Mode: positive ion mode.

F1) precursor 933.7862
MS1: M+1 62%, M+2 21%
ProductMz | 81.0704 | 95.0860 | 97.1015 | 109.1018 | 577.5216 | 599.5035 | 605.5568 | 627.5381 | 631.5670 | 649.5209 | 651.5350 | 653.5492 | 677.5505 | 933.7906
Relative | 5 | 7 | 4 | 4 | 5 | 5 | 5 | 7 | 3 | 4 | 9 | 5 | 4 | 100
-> Tentative composition C59H106NaO6+. Retention 21.3 min. Collision energy 27.5.
Fragment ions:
  81.0704 C6H9+
  95.0860 C7H11+
  97.1015 C7H13+
  109.1018 C8H13+
  605.5568 C39H73O4+
  649.5209 C41H70NaO4+
  677.5505 C43H74NaO4+
  933.7906 C59H106NaO6+ (precursor)

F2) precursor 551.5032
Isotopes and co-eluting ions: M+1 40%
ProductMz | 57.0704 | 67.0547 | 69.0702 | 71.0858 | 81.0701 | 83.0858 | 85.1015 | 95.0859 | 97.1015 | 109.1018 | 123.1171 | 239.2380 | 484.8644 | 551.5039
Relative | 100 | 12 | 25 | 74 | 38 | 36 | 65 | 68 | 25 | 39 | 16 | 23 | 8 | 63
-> Tentative composition C35H67O4+. Retention 21.3 min. Collision energy 27.5.
Fragment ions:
  57.0704 C4H9+
  67.0547 C5H7+
  69.0702 C5H9+
  71.0858 C5H11+
  81.0701 C6H9+
  83.0858 C6H11+
  85.1015 C6H13+
  95.0859 C7H11+
  97.1015 C7H13+
  109.1018 C8H13+
  123.1171 C9H15+
  239.2380 C16H31O+
  551.5039 C35H67O4+ (precursor)

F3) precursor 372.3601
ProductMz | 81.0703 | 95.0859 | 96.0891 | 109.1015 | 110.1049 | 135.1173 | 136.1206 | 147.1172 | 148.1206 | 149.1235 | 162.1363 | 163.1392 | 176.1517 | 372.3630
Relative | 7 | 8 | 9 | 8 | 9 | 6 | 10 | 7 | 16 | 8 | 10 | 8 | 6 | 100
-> No confident formula. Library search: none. Retention 21.3 min. Collision energy 27.5.

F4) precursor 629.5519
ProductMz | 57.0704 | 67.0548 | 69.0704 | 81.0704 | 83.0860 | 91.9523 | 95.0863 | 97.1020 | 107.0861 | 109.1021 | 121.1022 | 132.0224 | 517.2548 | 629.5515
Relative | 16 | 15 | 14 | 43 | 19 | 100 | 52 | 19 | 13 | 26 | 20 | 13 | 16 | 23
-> Tentative composition C41H73O4+. A better scan would help confirm this. Retention 21.3 min. Collision energy 27.5.
Fragment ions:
  57.0704 C4H9+
  67.0548 C5H7+
  69.0704 C5H9+
  81.0704 C6H9+
  83.0860 C6H11+
  95.0863 C7H11+
  97.1020 C7H13+
  107.0861 C8H11+
  109.1021 C8H13+
  121.1022 C9H13+
  629.5515 C41H73O4+ (precursor)

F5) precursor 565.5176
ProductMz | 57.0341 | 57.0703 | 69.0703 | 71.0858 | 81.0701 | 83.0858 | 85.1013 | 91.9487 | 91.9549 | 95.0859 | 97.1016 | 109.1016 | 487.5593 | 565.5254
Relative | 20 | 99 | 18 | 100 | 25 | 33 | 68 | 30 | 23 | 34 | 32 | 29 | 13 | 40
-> Tentative composition C36H69O4+. Retention 21.3 min. Collision energy 27.5.
Fragment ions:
  57.0341 C3H5O+
  57.0703 C4H9+
  69.0703 C5H9+
  71.0858 C5H11+
  81.0701 C6H9+
  83.0858 C6H11+
  85.1013 C6H13+
  95.0859 C7H11+
  97.1016 C7H13+
  109.1016 C8H13+
  565.5254 C36H69O4+ (precursor)

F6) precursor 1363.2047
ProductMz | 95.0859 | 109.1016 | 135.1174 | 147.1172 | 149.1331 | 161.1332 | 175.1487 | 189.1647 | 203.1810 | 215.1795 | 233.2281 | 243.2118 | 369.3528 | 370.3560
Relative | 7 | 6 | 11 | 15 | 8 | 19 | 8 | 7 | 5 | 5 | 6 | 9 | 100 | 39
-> Probably CE 20:4, C47H76O2, as [2M+NH4]+. This ion alone may not settle the call. Retention 21.3 min. Collision energy 27.5.
Fragment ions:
  95.0859 C7H11+
  109.1016 C8H13+
  135.1174 C10H15+
  147.1172 C11H15+
  149.1331 C11H17+
  161.1332 C12H17+
  175.1487 C13H19+
  189.1647 C14H21+
  203.1810 C15H23+
  215.1795 C16H23+
  233.2281 C17H29+
  243.2118 C18H27+
  369.3528 C27H45+

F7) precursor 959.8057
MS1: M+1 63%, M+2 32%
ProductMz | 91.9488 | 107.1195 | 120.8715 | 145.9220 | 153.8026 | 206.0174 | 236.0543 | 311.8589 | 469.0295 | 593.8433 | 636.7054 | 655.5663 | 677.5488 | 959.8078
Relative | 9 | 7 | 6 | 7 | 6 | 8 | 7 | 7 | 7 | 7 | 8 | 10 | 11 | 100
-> Composition C61H108NaO6+; not identified further. A better scan would help confirm this. Retention 21.3 min. Collision energy 27.5.

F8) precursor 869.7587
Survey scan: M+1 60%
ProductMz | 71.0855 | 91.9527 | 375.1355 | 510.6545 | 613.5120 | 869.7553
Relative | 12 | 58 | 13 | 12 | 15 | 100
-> Tentative composition C56H101O6+. A better scan would help confirm this. Retention 21.3 min. Collision energy 27.5.

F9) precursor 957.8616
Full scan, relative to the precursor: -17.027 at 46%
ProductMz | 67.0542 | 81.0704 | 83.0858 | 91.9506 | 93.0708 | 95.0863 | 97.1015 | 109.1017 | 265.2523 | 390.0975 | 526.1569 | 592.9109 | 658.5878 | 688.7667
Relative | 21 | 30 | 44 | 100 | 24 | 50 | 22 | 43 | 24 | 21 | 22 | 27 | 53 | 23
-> Tentative composition C60H113N2O6+. This ion alone may not settle the call. Retention 21.3 min. Collision energy 27.5.
Fragment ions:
  67.0542 C5H7+
  81.0704 C6H9+
  83.0858 C6H11+
  93.0708 C7H9+
  95.0863 C7H11+
  97.1015 C7H13+
  109.1017 C8H13+
  265.2523 C18H33O+
  688.7667 C48H98N+

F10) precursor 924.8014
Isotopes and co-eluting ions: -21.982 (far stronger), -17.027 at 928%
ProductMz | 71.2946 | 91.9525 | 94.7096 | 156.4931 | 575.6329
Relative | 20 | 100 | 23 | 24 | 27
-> Tentative composition C59H106NO6+. A better scan would help confirm this. Much of the strong signal is not assigned to this ion. Retention 21.3 min. Collision energy 27.5.

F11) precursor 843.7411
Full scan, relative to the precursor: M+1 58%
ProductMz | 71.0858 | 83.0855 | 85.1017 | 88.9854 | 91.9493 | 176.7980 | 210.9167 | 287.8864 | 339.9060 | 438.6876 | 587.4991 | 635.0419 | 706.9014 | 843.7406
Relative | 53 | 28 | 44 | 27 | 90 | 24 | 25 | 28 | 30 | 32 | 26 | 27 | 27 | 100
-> Composition C52H100NaO6+; not identified further. This ion alone may not settle the call. Much of the strong signal is not assigned to this ion. Retention 21.3 min. Collision energy 27.5.

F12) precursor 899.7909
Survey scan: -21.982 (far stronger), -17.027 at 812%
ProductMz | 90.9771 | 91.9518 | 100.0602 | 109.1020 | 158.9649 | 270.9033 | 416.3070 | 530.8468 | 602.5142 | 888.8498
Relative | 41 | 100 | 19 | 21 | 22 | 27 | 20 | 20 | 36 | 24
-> Composition C57H104NO6+; not identified further. The selected precursor is its M+1 isotope peak. Retention 21.3 min. Collision energy 27.5.

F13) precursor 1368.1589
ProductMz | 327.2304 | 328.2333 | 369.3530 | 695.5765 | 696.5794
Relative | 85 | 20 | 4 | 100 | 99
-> Composition C94H152NaO4+; not identified further. This ion alone may not settle the call. Much of the strong signal is not assigned to this ion. Retention 21.4 min. Collision energy 27.5.

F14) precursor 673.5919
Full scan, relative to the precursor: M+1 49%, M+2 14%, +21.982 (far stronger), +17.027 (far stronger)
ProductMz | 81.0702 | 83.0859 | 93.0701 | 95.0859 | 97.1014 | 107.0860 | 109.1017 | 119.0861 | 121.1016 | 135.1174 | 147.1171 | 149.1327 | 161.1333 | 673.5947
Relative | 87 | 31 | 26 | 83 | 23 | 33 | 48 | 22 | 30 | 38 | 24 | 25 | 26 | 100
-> Probably CE 20:4, C47H76O2, as [M+H]+. Retention 21.4 min. Collision energy 27.5.
Fragment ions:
  81.0702 C6H9+
  83.0859 C6H11+
  93.0701 C7H9+
  95.0859 C7H11+
  97.1014 C7H13+
  107.0860 C8H11+
  109.1017 C8H13+
  119.0861 C9H11+
  121.1016 C9H13+
  135.1174 C10H15+
  147.1171 C11H15+
  149.1327 C11H17+
  161.1333 C12H17+
  673.5947 C47H77O2+ (precursor)

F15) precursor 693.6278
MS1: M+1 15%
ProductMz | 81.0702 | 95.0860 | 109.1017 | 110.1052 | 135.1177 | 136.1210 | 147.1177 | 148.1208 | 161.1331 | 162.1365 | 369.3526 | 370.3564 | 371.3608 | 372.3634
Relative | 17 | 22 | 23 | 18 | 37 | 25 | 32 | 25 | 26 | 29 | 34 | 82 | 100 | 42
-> No confident formula. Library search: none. Retention 21.4 min. Collision energy 27.5.

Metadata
Acquired on: Thermo Q Exactive Orbitrap
Run type: pooled QC
Sample: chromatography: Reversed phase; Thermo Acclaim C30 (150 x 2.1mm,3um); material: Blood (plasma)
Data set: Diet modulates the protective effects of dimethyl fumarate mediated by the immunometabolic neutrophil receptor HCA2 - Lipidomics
